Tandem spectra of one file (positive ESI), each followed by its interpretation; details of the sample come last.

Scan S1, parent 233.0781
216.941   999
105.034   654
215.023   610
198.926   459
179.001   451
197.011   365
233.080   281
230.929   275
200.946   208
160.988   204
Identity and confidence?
Reads as inorganic or metal-containing ion. This scan alone may not settle the call. (p = 0.77). Retention time: 0.0 min.

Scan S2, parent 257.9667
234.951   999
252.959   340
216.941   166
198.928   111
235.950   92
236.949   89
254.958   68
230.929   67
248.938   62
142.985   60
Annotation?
Reads as inorganic or metal-containing ion. (p = 0.80). Retention time: 0.1 min.

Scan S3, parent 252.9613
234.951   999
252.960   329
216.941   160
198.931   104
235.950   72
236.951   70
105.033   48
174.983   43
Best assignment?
Reads as inorganic or metal-containing ion. (p = 0.80). Retention time: 0.1 min.

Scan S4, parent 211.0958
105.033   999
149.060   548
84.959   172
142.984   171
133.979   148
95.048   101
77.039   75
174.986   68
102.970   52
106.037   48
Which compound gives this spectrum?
Likely 2-(2-Hydroxyethoxy)ethyl benzoate, O=C(OCCOCCO)c1ccccc1 (C11H14O4, [M+H]+). (p = 0.73). Retention time: 0.1 min.
Ranked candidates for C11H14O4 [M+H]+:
  2-(2-Hydroxyethoxy)ethyl benzoate, O=C(OCCOCCO)c1ccccc1 73%
  none of these 27%
Assigned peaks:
  77.039: C6H5+ phenyl
  95.048: C6H7O+ (C5H8O3 lost)
  105.033: C7H5O+ benzoyl
  149.060: C9H9O2+ (C2H6O2 lost)

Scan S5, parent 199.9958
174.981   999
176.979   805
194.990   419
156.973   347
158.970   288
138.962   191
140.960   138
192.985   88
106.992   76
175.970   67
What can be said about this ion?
Reads as inorganic or metal-containing ion. (p = 0.80). Retention time: 0.2 min.

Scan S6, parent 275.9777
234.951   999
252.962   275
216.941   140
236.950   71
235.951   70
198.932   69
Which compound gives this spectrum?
Reads as inorganic or metal-containing ion. (p = 0.80). Retention time: 0.2 min.

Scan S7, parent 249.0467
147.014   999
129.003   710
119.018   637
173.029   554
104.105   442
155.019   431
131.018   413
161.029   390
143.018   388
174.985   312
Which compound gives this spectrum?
Ranked ion formulas (unconfirmed): C6H9N4O7+ (78% of fragment height). Retention time: 0.3 min.

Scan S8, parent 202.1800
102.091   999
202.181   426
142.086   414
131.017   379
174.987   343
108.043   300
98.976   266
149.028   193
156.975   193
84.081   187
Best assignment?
Tentative composition C11H24NO2+. Some main peaks are unassigned, so the spectrum may be mixed. Retention time: 0.3 min.

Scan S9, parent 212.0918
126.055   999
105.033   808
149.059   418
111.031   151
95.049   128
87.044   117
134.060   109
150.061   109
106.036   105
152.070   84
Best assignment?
C10H14NO4+; most likely C10H13NO4 as [M+H]+. No structure assigned. This scan alone may not settle the call. (p = 0.77). Retention time: 0.4 min.
Assigned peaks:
  87.044: C4H7O2+ (C6H7NO2 lost)
  95.049: C6H7O+ (C4H7NO3 lost)
  105.033: C7H5O+ (C3H9NO3 lost)
  126.055: C6H8NO2+ (C4H6O2 lost)
  134.060: C8H8NO+ (C2H6O3 lost)
  149.059: C9H9O2+ (CH5NO2 lost)
  152.070: C8H10NO2+ (C2H4O2 lost)

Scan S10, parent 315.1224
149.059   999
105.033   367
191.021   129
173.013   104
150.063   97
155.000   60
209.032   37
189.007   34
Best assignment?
Likely Diethylene glycol dibenzoate, O=C(OCCOCCOC(=O)c1ccccc1)c1ccccc1 (C18H18O5, [M+H]+). (p = 0.82). Retention time: 0.5 min.
Ranked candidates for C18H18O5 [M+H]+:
  Diethylene glycol dibenzoate, O=C(OCCOCCOC(=O)c1ccccc1)c1ccccc1 82%
  none of these 18%
Assigned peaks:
  105.033: C7H5O+ benzoyl
  149.059: C9H9O2+ (C9H10O3 lost)

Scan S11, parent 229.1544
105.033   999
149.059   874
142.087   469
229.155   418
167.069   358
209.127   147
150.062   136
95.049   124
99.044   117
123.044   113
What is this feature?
Composition C11H21N2O3+; not identified further. This scan alone may not settle the call. Retention time: 0.5 min.

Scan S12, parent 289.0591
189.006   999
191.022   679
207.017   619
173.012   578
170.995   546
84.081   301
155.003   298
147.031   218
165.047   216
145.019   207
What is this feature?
Reads as metal adduct ion. (p = 0.63). Retention time: 0.5 min.

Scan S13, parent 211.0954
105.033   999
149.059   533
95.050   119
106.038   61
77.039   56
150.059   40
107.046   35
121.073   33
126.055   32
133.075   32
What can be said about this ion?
[M+H]+ of C11H14O4; best candidate, uncertain: 2-(2-Hydroxyethoxy)ethyl benzoate, O=C(OCCOCCO)c1ccccc1. This scan alone may not settle the call. (p = 0.65). Retention time: 0.5 min.
Ranked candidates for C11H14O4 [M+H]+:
  2-(2-Hydroxyethoxy)ethyl benzoate, O=C(OCCOCCO)c1ccccc1 65%
  none of these 35%
Assigned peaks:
  77.039: C6H5+ (C5H10O4 lost)
  95.050: C6H7O+ (C5H8O3 lost)
  105.033: C7H5O+ (C4H10O3 lost)
  149.059: C9H9O2+ (C2H6O2 lost)

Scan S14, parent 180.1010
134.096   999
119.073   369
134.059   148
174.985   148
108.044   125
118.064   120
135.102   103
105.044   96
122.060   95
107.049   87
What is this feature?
C10H14NO2+; most likely C10H13NO2 as [M+H]+. No structure assigned. (p = 0.85). Retention time: 0.5 min.
Ranked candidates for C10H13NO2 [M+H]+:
  fusaric acid, CCCCc1ccc(C(=O)O)nc1 20%
  CC(N)(Cc1ccccc1)C(=O)O 6%
  none of these 74%
Assigned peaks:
  107.049: C7H7O+ (C3H7NO lost)
  108.044: C6H6NO+ (C4H8O lost)
  118.064: C8H8N+ (C2H6O2 lost)
  122.060: C7H8NO+ (C3H6O lost)
  134.059: C8H8NO+ (C2H6O lost)
  134.096: C9H12N+ (CH2O2 lost)

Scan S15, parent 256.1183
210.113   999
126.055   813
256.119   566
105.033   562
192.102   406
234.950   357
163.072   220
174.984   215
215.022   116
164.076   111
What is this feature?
Tentative composition C12H18NO5+. (p = 0.77). Retention time: 0.6 min.
Assigned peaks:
  105.033: C7H5O+ (C5H13NO4 lost)
  126.055: C6H8NO2+ (C6H10O3 lost)
  192.102: C11H14NO2+ (CH2O2 + H2O lost)
  210.113: C11H16NO3+ (CH2O2 lost)
  256.119: C12H18NO5+ (precursor)

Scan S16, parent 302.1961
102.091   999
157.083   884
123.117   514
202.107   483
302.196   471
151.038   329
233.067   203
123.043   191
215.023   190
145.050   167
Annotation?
Tentative composition C15H28NO5+. (p = 0.55). Retention time: 0.6 min.
Ranked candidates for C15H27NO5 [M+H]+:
  CC1(C)CC(OC(=O)CCC(=O)O)CC(C)(C)N1CCO 10%
  CCON1C(C)(C)CC(OC(=O)CCC(=O)O)CC1(C)C 5%
  CC1(C)CC(O)CC(C)(C)N1CCOC(=O)CCC(=O)O 5%
  none of these 80%
Assigned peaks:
  102.091: C5H12NO+
  123.043: C7H7O2+ (C8H21NO3 lost)
  123.117: C9H15+ (C6H13NO5 lost)
  145.050: C6H9O4+ (C9H19NO lost)
  151.038: C8H7O3+ (C7H21NO2 lost)
  202.107: C9H16NO4+ (C6H12O lost)
  302.196: C15H28NO5+ (precursor)

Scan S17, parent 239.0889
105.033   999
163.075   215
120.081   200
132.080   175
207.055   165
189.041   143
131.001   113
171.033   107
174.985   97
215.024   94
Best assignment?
Not annotated. Retention time: 0.6 min.

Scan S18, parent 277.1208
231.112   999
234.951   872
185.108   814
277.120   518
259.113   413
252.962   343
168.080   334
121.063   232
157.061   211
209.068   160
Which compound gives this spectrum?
Reads as metal adduct ion. (p = 0.54). Retention time: 0.7 min.

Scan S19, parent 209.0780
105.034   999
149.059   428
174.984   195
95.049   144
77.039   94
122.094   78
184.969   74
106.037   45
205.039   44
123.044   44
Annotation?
Reads as inorganic or metal-containing ion. This scan alone may not settle the call. (p = 0.67). Retention time: 0.8 min.

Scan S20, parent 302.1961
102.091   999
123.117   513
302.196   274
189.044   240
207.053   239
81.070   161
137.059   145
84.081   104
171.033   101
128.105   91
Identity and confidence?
Tentative composition C15H28NO5+. (p = 0.57). Retention time: 0.8 min.
Ranked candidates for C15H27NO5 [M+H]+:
  CC1(C)CC(OC(=O)CCC(=O)O)CC(C)(C)N1CCO 14%
  CCON1C(C)(C)CC(OC(=O)CCC(=O)O)CC1(C)C 8%
  none of these 78%
Assigned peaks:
  81.070: C6H9+
  84.081: C5H10N+
  102.091: C5H12NO+
  123.117: C9H15+ (C6H13NO5 lost)
  128.105: C7H14NO+ (C8H14O4 lost)
  137.059: C8H9O2+ (C7H19NO3 lost)
  302.196: C15H28NO5+ (precursor)

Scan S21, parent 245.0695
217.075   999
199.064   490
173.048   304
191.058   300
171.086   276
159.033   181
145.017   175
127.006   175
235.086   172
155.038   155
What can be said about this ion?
Reads as metal adduct ion. This scan alone may not settle the call. (p = 0.82). Retention time: 1.0 min.

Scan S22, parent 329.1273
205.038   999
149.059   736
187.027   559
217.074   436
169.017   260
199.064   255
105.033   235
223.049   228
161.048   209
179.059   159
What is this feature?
Reads as metal adduct ion. (p = 0.60). Retention time: 1.0 min.

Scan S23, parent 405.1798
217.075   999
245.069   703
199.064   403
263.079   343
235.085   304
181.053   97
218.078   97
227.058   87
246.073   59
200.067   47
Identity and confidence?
Ranked ion formulas (unconfirmed): C19H25N4O6+ (100% of fragment height). Retention time: 1.0 min.

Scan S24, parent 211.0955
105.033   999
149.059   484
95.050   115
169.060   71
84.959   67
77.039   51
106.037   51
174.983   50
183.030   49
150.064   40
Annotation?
[M+H]+ of C11H14O4; best candidate, uncertain: 2-(2-Hydroxyethoxy)ethyl benzoate, O=C(OCCOCCO)c1ccccc1. This scan alone may not settle the call. (p = 0.68). Retention time: 1.1 min.
Ranked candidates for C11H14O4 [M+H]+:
  2-(2-Hydroxyethoxy)ethyl benzoate, O=C(OCCOCCO)c1ccccc1 68%
  none of these 32%
Assigned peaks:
  77.039: C6H5+ (C5H10O4 lost)
  95.050: C6H7O+ (C5H8O3 lost)
  105.033: C7H5O+ (C4H10O3 lost)
  149.059: C9H9O2+ (C2H6O2 lost)

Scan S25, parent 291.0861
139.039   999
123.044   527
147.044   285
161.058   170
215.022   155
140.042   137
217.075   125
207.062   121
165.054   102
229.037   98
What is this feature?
[M+H]+ of C15H14O6; a weak lead is epicatechin, Oc1cc(O)c2c(c1)OC(c1ccc(O)c(O)c1)C(O)C2 or something close to it. (p = 0.56). Retention time: 1.2 min.
Ranked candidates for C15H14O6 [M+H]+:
  epicatechin, Oc1cc(O)c2c(c1)OC(c1ccc(O)c(O)c1)C(O)C2 36%
  3`,4,4`,5,7-Pentahydroxyflavan, Oc1cc(O)c2c(c1)OC(c1ccc(O)c(O)c1)CC2O 5%
  none of these 59%
Assigned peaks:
  123.044: C7H7O2+ (C8H8O4 lost)
  139.039: C7H7O3+ (C8H8O3 lost)
  147.044: C9H7O2+ (C6H8O4 lost)
  161.058: C10H9O2+ (C5H6O4 lost)
  165.054: C9H9O3+ (C6H6O3 lost)

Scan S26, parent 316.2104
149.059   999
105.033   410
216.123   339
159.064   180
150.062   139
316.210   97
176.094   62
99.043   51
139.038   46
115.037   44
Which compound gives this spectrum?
[M+H]+ of C16H29NO5; a weak lead is COC(=O)CCC(=O)OCCN1C(C)(C)CC(O)CC1(C)C or something close to it. (p = 0.52). Retention time: 1.4 min.
Ranked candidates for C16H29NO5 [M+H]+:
  COC(=O)CCC(=O)OCCN1C(C)(C)CC(O)CC1(C)C 41%
  C=C(CC(=O)OC)OOCCN1C(C)(C)CC(O)CC1(C)C 7%
  COC(=O)CCC(=O)OCCN1C(C)(C)CCC(O)C1(C)C 5%
  none of these 47%
Assigned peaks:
  99.043: C5H7O2+
  105.033: C7H5O+
  139.038: C7H7O3+ (C9H23NO2 lost)
  149.059: C9H9O2+ (C7H21NO3 lost)
  159.064: C7H11O4+ (C9H19NO lost)
  176.094: C7H14NO4+ (C9H16O lost)
  216.123: C10H18NO4+ (C6H12O lost)
  316.210: C16H30NO5+ (precursor)

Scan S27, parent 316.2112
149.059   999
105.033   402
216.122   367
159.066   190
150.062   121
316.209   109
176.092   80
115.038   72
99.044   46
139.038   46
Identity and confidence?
[M+H]+ of C16H29NO5; a weak lead is COC(=O)CCC(=O)OCCN1C(C)(C)CC(O)CC1(C)C or something close to it. (p = 0.52). Retention time: 1.4 min.
Ranked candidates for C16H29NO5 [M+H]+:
  COC(=O)CCC(=O)OCCN1C(C)(C)CC(O)CC1(C)C 41%
  C=C(CC(=O)OC)OOCCN1C(C)(C)CC(O)CC1(C)C 7%
  COC(=O)CCC(=O)OCCN1C(C)(C)CCC(O)C1(C)C 5%
  none of these 47%
Assigned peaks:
  99.044: C5H7O2+
  105.033: C7H5O+
  115.038: C5H7O3+
  139.038: C7H7O3+ (C9H23NO2 lost)
  149.059: C9H9O2+ (C7H21NO3 lost)
  159.066: C7H11O4+ (C9H19NO lost)
  176.092: C7H14NO4+ (C9H16O lost)
  216.122: C10H18NO4+ (C6H12O lost)
  316.209: C16H30NO5+ (precursor)

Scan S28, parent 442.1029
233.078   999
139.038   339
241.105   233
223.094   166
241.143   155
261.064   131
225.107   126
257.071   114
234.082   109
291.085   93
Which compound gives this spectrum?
No annotation. Retention time: 1.5 min.

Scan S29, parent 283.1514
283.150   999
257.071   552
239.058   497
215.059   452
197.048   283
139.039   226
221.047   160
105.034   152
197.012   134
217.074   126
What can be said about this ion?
Tentative composition C13H24NaO5+. Some main peaks are unassigned, so the spectrum may be mixed. Retention time: 1.5 min.

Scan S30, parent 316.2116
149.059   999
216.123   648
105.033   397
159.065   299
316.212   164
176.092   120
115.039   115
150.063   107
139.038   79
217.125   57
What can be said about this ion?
[M+H]+ of C16H29NO5; a weak lead is COC(=O)CCC(=O)OCCN1C(C)(C)CC(O)CC1(C)C or something close to it. (p = 0.52). Retention time: 1.6 min.
Ranked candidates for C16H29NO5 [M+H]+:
  COC(=O)CCC(=O)OCCN1C(C)(C)CC(O)CC1(C)C 41%
  C=C(CC(=O)OC)OOCCN1C(C)(C)CC(O)CC1(C)C 7%
  COC(=O)CCC(=O)OCCN1C(C)(C)CCC(O)C1(C)C 5%
  none of these 47%
Assigned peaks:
  105.033: C7H5O+
  115.039: C5H7O3+
  139.038: C7H7O3+ (C9H23NO2 lost)
  149.059: C9H9O2+ (C7H21NO3 lost)
  159.065: C7H11O4+ (C9H19NO lost)
  176.092: C7H14NO4+ (C9H16O lost)
  216.123: C10H18NO4+ (C6H12O lost)
  316.212: C16H30NO5+ (precursor)

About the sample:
Organism: Homo sapiens
Mass spectrometer: impact
Sample: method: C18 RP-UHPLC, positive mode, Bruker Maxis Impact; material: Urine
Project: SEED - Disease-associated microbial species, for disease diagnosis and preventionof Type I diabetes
